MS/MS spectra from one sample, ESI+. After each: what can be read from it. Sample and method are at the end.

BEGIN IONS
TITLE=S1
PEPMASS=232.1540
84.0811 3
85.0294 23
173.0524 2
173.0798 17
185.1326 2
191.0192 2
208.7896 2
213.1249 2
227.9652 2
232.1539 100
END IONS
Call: Ion formula C11H22NO4+; adduct and structure open. Eluted at 102 s.

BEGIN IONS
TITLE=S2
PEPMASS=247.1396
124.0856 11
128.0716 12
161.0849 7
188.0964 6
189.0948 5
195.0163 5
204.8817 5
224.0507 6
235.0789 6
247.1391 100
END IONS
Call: Ion formula C9H19N4O4+; adduct and structure open. This scan alone may not settle the call. Eluted at 149 s.

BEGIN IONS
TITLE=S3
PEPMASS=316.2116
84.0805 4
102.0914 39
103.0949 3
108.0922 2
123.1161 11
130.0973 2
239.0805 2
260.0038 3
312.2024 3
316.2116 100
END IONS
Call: Tentative composition C16H30NO5+. This scan alone may not settle the call. Eluted at 118 s.
Peak assignments: 84.0805: C5H10N+; 102.0914: C5H12NO+; 123.1161: C9H15+; 316.2116: C16H30NO5+ (precursor)
Ranked candidates for C16H29NO5 [M+H]+: 15% COC(=O)CCC(=O)OCCN1C(C)(C)CC(O)CC1(C)C; 10% C=C(CC(=O)OC)OOCCN1C(C)(C)CC(O)CC1(C)C; 75% other

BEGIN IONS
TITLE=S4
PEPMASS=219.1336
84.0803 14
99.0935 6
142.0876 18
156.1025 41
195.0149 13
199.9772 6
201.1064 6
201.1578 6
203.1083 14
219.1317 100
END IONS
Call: C9H19N2O4+; most likely C9H18N2O4 as [M+H]+. No structure assigned. Eluted at 149 s.

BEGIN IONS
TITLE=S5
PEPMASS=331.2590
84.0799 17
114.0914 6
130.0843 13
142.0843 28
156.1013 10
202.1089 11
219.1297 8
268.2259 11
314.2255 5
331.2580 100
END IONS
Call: Tentative composition C17H35N2O4+. This scan alone may not settle the call. Eluted at 145 s.
Peak assignments: 84.0799: C5H10N+; 114.0914: C6H12NO+; 130.0843: C6H12NO2+; 142.0843: C7H12NO2+; 156.1013: C8H14NO2+; 268.2259: C16H30NO2+ loss of CH5NO2; 331.2580: C17H35N2O4+ (precursor)

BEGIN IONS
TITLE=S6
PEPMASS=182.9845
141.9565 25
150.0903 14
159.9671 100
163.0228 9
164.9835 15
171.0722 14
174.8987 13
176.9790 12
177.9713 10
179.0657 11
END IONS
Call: Likely inorganic or metal-containing ion. This scan alone may not settle the call. Eluted at 123 s.

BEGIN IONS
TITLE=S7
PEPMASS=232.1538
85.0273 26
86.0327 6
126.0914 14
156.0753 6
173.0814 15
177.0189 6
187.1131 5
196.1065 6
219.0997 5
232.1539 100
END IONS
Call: Ion formula C11H22NO4+; adduct and structure open. Eluted at 101 s.

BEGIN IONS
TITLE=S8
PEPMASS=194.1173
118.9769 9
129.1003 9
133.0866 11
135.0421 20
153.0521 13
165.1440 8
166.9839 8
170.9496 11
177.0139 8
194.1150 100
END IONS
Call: C11H16NO2+; most likely C11H15NO2 as [M+H]+. No structure assigned. Eluted at 104 s.

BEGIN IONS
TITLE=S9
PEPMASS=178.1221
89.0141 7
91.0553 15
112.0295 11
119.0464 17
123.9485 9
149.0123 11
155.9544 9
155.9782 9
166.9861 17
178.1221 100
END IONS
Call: Ion formula C11H16NO+; adduct and structure open. This scan alone may not settle the call. Eluted at 94 s.

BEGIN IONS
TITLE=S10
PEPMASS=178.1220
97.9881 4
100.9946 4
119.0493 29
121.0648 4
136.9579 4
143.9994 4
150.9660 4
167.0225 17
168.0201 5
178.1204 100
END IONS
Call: Tentative composition C11H16NO+. Eluted at 97 s.

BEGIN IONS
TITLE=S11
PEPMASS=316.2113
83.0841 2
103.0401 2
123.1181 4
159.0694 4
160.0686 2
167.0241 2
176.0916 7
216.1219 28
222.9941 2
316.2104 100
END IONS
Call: C16H30NO5+; most likely C16H29NO5 as [M+H]+. No structure assigned. Eluted at 116 s.
Peak assignments: 83.0841: C6H11+; 176.0916: C7H14NO4+; 216.1219: C10H18NO4+; 316.2104: C16H30NO5+ (precursor)
Ranked candidates for C16H29NO5 [M+H]+: 43% COC(=O)CCC(=O)OCCN1C(C)(C)CC(O)CC1(C)C; 16% C=C(CC(=O)OC)OOCCN1C(C)(C)CC(O)CC1(C)C; 41% other

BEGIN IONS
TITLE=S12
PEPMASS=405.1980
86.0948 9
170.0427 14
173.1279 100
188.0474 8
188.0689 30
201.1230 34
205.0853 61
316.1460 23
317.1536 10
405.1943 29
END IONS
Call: Tentative composition C16H29N4O8+. This scan alone may not settle the call. Eluted at 107 s.
Peak assignments: 86.0948: C5H12N+; 173.1279: C8H17N2O2+; 188.0689: C11H10NO2+; 201.1230: C9H17N2O3+; 205.0853: C12H13O3+; 405.1943: C16H29N4O8+ (precursor)

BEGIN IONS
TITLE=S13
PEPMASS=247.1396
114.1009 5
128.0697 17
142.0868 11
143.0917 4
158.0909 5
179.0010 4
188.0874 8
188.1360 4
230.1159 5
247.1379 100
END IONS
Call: C9H19N4O4+; most likely C9H18N4O4 as [M+H]+. No structure assigned. Eluted at 147 s.
Peak assignments: 114.1009: C5H12N3+; 128.0697: C6H10NO2+; 142.0868: C7H12NO2+; 158.0909: C6H12N3O2+ loss of C3H7NO2; 247.1379: C9H19N4O4+ (precursor)
Ranked candidates for C9H18N4O4 [M+H]+: 9% 5-carbamimidamido-2-(2-carboxyethylamino)pentanoic acid, N=C(N)NCCCC(NCCC(=O)O)C(=O)O; 8% Octopine, CC(NC(CCCNC(=N)N)C(=O)O)C(=O)O; 4% NC(N)=NCCCC(NCC(=O)CO)C(=O)O (in silico); 3% COC(=O)CNC(CCCN=C(N)N)C(=O)O (in silico); 76% other

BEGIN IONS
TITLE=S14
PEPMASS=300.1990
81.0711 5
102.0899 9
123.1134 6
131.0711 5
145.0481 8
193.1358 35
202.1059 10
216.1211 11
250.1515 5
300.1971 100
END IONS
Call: No confident formula. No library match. Eluted at 122 s.

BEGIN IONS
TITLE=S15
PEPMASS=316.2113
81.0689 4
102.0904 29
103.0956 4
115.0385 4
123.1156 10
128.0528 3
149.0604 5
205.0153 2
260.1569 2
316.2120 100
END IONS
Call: Tentative composition C16H30NO5+. This scan alone may not settle the call. Eluted at 120 s.
Peak assignments: 81.0689: C6H9+; 102.0904: C5H12NO+; 115.0385: C5H7O3+; 123.1156: C9H15+; 316.2120: C16H30NO5+ (precursor)
Ranked candidates for C16H29NO5 [M+H]+: 13% COC(=O)CCC(=O)OCCN1C(C)(C)CC(O)CC1(C)C; 9% C=C(CC(=O)OC)OOCCN1C(C)(C)CC(O)CC1(C)C; 78% other

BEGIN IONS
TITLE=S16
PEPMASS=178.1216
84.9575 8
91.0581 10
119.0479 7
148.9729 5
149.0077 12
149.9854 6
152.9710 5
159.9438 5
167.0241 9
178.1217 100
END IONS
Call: Ion formula C11H16NO+; adduct and structure open. This scan alone may not settle the call. Eluted at 96 s.

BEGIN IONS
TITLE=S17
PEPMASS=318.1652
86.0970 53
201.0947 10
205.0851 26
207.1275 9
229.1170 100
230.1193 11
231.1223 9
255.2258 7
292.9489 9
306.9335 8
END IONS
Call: Tentative composition C13H24N3O6+. Eluted at 104 s.
Peak assignments: 86.0970: C5H12N+; 205.0851: C12H13O3+; 229.1170: C10H17N2O4+ loss of C3H7NO2
Ranked candidates for C13H23N3O6 [M+H]+: 20% Leu-Asp-Ala, CC(C)CC(N)C(=O)NC(CC(=O)O)C(=O)NC(C)C(=O)O; 6% Ile-Asp-Ala, CCC(C)C(N)C(=O)NC(CC(=O)O)C(=O)NC(C)C(=O)O; 3% Asp-Ile-Ala, CCC(C)C(NC(=O)C(N)CC(=O)O)C(=O)NC(C)C(=O)O; 3% COC(=O)CNC(=O)C(CC(=O)O)NC(=O)C(N)CC(C)C (in silico); 68% other

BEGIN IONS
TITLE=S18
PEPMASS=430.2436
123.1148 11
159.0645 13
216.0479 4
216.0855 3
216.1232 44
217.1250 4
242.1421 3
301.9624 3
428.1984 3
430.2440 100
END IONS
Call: [M+H]+ of C21H35NO8; best candidate, uncertain: COC(=O)CCC(=O)OCCN1C(C)(C)CC(OC(=O)CCC(=O)OC)CC1(C)C. This scan alone may not settle the call. Eluted at 137 s.
Peak assignments: 159.0645: C7H11O4+; 216.0479: C8H10NO6+; 216.0855: C9H14NO5+; 216.1232: C10H18NO4+; 430.2440: C21H36NO8+ (precursor)
Ranked candidates for C21H35NO8 [M+H]+: 63% COC(=O)CCC(=O)OCCN1C(C)(C)CC(OC(=O)CCC(=O)OC)CC1(C)C; 37% other

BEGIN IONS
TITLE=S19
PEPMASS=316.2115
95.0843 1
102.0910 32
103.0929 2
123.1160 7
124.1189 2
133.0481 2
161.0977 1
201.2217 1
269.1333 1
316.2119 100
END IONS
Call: C16H30NO5+; most likely C16H29NO5 as [M+H]+. No structure assigned. Eluted at 119 s.
Peak assignments: 102.0910: C5H12NO+; 123.1160: C9H15+; 133.0481: C5H9O4+; 316.2119: C16H30NO5+ (precursor)
Ranked candidates for C16H29NO5 [M+H]+: 11% COC(=O)CCC(=O)OCCN1C(C)(C)CC(O)CC1(C)C; 3% CC1(C)CC(OC(=O)CCCC(=O)O)CC(C)(C)N1CCO (in silico); 3% COC(=O)CCC(=O)OC1CC(C)(C)N(CCO)C(C)(C)C1 (in silico); 83% other

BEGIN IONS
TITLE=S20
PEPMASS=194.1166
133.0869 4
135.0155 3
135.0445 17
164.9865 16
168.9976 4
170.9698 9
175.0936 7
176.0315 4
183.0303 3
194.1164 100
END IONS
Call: Tentative composition C11H16NO2+. Eluted at 98 s.

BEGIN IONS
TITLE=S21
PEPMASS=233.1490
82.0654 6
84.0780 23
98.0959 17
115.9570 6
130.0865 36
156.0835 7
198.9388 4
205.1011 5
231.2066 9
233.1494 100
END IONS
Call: C10H21N2O4+; most likely C10H20N2O4 as [M+H]+. No structure assigned. Eluted at 146 s.
Peak assignments: 82.0654: C5H8N+; 98.0959: C6H12N+; 130.0865: C6H12NO2+; 233.1494: C10H21N2O4+ (precursor)
Ranked candidates for C10H20N2O4 [M+H]+: 42% Ethylenediamine-N,N'-di-a-butyric acid, CCC(NCCNC(CC)C(=O)O)C(=O)O; 58% other

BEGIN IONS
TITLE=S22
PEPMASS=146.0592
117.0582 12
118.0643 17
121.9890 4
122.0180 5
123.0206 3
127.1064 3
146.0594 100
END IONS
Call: Ion formula C9H8NO+; adduct and structure open. This scan alone may not settle the call. Eluted at 141 s.

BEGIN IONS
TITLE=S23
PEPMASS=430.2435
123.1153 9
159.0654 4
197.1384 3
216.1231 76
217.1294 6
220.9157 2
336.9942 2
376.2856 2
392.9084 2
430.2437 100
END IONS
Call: [M+H]+ of C21H35NO8; best candidate, uncertain: COC(=O)CCC(=O)OCCN1C(C)(C)CC(OC(=O)CCC(=O)OC)CC1(C)C. Eluted at 135 s.
Peak assignments: 123.1153: C9H15+; 159.0654: C7H11O4+; 216.1231: C10H18NO4+; 430.2437: C21H36NO8+ (precursor)
Ranked candidates for C21H35NO8 [M+H]+: 63% COC(=O)CCC(=O)OCCN1C(C)(C)CC(OC(=O)CCC(=O)OC)CC1(C)C; 3% CC1(C)CC(OC(=O)CCCC(=O)O)CC(C)(C)N1CCOC(=O)CCCC(=O)O (in silico); 34% other

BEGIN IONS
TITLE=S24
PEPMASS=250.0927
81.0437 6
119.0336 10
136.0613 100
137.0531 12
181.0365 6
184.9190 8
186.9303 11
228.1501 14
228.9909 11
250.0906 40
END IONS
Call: Tentative composition C10H12N5O3+. Eluted at 100 s.
Peak assignments: 81.0437: C4H5N2+; 119.0336: C5H3N4+; 136.0613: C5H6N5+; 250.0906: C10H12N5O3+ (precursor)
Ranked candidates for C10H11N5O3 [M+H]+: 20% Nc1ncnc2c1ncn2C1OC(CO)C2OC21; 4% 5-oxo-5-(7H-purin-8-ylamino)pentanoic acid, O=C(O)CCCC(=O)Nc1nc2ncncc2[nH]1; 3% 2-(6-aminopurin-9-yl)-5-methylideneoxolane-3,4-diol, C=C1OC(n2cnc3c(N)ncnc32)C(O)C1O; 73% other

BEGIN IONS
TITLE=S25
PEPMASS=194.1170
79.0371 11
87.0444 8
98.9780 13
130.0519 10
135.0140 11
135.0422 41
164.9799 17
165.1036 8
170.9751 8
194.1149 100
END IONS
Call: Tentative composition C11H16NO2+. Eluted at 103 s.

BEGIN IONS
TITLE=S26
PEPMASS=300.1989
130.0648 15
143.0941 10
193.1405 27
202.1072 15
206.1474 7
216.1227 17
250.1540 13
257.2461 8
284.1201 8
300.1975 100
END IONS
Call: No confident formula. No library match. Eluted at 121 s.

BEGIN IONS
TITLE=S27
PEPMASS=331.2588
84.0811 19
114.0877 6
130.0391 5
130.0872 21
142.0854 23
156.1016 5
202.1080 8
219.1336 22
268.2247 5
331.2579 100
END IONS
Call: Ion formula C17H35N2O4+; adduct and structure open. This scan alone may not settle the call. Eluted at 148 s.

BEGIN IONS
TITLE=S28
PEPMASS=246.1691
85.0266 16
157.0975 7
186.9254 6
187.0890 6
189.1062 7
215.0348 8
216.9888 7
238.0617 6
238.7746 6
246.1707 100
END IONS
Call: Ion formula C12H24NO4+; adduct and structure open. This scan alone may not settle the call. Eluted at 120 s.

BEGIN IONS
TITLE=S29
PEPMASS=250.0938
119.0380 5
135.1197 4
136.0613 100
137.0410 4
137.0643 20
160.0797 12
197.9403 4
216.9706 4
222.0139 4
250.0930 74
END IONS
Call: C10H12N5O3+; most likely C10H11N5O3 as [M+H]+. No structure assigned. This scan alone may not settle the call. Eluted at 99 s.
Peak assignments: 136.0613: C5H6N5+; 250.0930: C10H12N5O3+ (precursor)
Ranked candidates for C10H11N5O3 [M+H]+: 4% Nc1ncnc2c1ncn2C1OC(CO)C2OC21; 3% Nc1ncnc2c1ncn2C1OC(CO)C1C=O; 3% 2-(6-aminopurin-9-yl)-5-methylideneoxolane-3,4-diol, C=C1OC(n2cnc3c(N)ncnc32)C(O)C1O; 90% other

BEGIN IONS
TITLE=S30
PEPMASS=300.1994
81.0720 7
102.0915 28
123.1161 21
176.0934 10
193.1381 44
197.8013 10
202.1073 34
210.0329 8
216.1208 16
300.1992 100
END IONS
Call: Tentative composition C12H30NO7+. The call may need more than this one scan. Eluted at 124 s.

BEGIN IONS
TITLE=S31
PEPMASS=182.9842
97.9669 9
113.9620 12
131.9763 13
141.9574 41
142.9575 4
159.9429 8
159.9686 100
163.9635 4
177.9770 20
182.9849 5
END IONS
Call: Likely inorganic or metal-containing ion. Eluted at 89 s.

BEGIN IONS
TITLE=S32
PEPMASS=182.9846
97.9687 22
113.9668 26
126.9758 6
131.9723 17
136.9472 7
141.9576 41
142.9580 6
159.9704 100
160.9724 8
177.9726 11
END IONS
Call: Likely inorganic or metal-containing ion. Eluted at 88 s.

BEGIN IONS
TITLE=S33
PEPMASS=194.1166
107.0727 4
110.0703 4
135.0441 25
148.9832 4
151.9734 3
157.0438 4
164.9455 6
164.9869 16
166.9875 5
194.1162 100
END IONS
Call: Tentative composition C11H16NO2+. This scan alone may not settle the call. Eluted at 95 s.

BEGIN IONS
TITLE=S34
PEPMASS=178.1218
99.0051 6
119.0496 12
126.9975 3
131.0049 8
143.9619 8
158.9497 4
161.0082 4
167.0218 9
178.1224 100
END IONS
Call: Ion formula C11H16NO+; adduct and structure open. This scan alone may not settle the call. Eluted at 95 s.

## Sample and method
Species: Mus musculus
Instrument: maXis
Dataset: CalTech murine model autism study
